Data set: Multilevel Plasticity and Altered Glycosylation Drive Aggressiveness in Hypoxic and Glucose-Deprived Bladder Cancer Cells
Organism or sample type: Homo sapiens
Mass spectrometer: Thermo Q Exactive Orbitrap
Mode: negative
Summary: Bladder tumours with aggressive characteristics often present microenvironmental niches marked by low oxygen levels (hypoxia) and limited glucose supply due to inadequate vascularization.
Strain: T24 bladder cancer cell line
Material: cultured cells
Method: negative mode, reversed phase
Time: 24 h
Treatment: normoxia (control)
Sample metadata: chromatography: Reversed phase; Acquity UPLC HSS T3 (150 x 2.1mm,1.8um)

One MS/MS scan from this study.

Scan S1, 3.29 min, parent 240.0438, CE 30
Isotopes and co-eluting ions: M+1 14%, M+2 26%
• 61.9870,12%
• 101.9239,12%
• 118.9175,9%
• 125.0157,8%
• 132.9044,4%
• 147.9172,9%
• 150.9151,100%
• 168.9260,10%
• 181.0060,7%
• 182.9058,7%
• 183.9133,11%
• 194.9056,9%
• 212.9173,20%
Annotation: Reads as inorganic or metal-containing ion. Estimated probability 0.80.
